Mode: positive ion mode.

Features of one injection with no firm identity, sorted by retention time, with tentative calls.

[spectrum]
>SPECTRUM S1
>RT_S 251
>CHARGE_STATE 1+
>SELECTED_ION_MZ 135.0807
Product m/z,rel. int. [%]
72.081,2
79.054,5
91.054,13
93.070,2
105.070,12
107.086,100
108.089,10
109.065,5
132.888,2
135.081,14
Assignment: Likely formula C9H10O ([M+H]+, ion C9H11O+). Likely class: Benzene and substituted derivatives.
Candidates for C9H10O [M+H]+, with the chance of each: 3,4-Dimethylbenzaldehyde, Cc1ccc(C=O)cc1C 0.15; 2,4-Dimethylbenzaldehyde, Cc1ccc(C=O)c(C)c1 0.07; 3,5-Dimethylbenzaldehyde, Cc1cc(C)cc(C=O)c1 0.04; something else 0.74

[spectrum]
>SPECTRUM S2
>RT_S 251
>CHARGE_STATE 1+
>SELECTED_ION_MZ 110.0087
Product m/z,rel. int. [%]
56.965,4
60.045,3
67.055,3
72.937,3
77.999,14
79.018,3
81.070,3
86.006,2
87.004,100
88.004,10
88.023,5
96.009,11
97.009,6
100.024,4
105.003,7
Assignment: Probably not a sample metabolite as such: magnesium adduct ion, MgC3H4NO2+.

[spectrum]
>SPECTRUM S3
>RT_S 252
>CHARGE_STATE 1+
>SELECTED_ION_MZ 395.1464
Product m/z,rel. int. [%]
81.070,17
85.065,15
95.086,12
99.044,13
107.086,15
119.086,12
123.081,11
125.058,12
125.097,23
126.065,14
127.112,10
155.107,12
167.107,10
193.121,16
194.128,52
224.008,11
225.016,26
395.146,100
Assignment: Best ion formula, uncertain: C21H24NaO6+.
Candidates for C21H24O6 [M+Na]+, with the chance of each: COc1ccc(C2CC(=O)c3c(oc(C(=O)OC(C)C)c3C)C2)cc1OC 0.19; COC1=C(O)C(=O)C2=C(C1=O)c1cc(ccc1OC)CCC(O)CCCC2 0.03; something else 0.78

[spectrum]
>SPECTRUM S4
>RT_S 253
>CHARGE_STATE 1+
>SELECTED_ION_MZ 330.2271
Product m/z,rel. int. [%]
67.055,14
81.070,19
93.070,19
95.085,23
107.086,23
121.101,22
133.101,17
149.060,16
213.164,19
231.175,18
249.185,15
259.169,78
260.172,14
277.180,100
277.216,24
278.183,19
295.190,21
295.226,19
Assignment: Likely formula C17H28O5 ([M+NH4]+, ion C17H32NO5+).

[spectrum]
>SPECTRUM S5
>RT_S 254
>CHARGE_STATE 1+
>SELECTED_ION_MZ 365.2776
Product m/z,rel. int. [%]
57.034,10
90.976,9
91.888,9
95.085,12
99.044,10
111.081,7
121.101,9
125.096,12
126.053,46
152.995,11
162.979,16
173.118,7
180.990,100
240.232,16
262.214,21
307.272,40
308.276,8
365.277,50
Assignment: Best ion formula, uncertain: C19H38N2NaO3+.

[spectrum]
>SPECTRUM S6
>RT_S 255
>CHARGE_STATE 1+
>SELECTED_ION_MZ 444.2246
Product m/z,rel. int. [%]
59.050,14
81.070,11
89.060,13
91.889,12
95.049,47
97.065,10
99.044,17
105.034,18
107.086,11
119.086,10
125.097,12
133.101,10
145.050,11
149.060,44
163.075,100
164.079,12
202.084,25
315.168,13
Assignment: Best ion formula, uncertain: C21H34NO9+. This scan alone may not settle the call.

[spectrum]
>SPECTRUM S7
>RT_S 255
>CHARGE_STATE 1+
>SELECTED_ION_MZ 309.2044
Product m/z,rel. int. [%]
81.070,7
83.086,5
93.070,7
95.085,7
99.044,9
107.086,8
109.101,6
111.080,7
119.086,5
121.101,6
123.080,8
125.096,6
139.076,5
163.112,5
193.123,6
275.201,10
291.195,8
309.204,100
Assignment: Losses from the precursor: H2O to 291.195. By mass alone: 123.080 C8H11O+, 107.086 C8H11+, 99.044 C5H7O2+.

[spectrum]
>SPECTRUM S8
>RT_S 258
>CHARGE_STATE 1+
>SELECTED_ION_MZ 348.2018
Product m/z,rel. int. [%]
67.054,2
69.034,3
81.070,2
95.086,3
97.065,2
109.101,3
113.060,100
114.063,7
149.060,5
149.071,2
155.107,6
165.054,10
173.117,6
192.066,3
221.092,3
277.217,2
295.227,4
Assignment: [M+NH4]+ of C16H26O7, probably Tetraethylene glycol dimethacrylate, C=C(C)C(=O)OCCOCCOCCOCCOC(=O)C(=C)C.
Candidates for C16H26O7 [M+NH4]+, with the chance of each: Tetraethylene glycol dimethacrylate, C=C(C)C(=O)OCCOCCOCCOCCOC(=O)C(=C)C 0.71; something else 0.29
